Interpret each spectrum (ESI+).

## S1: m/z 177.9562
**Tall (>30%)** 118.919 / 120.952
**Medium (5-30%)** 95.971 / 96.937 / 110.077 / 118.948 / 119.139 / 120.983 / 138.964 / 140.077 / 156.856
Reads as inorganic or metal-containing ion. Confidence 0.80. RT = 5.6 min

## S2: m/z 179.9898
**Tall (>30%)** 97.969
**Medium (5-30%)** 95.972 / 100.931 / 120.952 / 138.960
Reads as inorganic or metal-containing ion. Confidence 0.80. RT = 5.7 min

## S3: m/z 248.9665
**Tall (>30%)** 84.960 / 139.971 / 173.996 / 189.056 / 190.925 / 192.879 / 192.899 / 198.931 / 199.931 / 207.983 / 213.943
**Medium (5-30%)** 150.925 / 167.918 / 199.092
Reads as inorganic or metal-containing ion. Confidence 0.65. RT = 5.7 min

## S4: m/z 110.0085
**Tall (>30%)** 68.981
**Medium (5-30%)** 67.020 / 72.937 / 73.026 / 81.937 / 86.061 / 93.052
Reads as inorganic or metal-containing ion. A better scan would help confirm this. Confidence 0.78. RT = 5.7 min

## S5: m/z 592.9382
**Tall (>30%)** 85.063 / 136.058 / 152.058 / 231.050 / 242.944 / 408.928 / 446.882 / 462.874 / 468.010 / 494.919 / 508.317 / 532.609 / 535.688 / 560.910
Precursor loses CH4O to 560.910, C6H10O4 to 446.882. No confident formula. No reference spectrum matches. RT = 5.8 min

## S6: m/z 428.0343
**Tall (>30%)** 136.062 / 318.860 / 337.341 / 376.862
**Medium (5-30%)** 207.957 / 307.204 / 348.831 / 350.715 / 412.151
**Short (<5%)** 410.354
Tentative composition C10H16N5O10P2+. A better scan would help confirm this. Much of the strong signal is not assigned to this ion. RT = 5.8 min

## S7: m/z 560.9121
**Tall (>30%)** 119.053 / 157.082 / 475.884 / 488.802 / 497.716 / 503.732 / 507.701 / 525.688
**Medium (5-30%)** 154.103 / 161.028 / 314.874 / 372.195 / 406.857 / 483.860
Reads as inorganic or metal-containing ion. Confidence 0.65. RT = 5.8 min

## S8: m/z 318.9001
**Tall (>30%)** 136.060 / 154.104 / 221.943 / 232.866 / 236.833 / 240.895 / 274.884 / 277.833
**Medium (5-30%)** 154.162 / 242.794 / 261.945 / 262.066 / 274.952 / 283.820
Reads as inorganic or metal-containing ion. Confidence 0.65. RT = 5.8 min

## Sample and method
Source: Homo sapiens
Acquired on: 6540 Q-TOF LC/MS
Time: 16 h
Material: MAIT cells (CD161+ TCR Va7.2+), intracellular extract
Treatment: IL-12/IL-18 plus anti-CD3/CD28
Project: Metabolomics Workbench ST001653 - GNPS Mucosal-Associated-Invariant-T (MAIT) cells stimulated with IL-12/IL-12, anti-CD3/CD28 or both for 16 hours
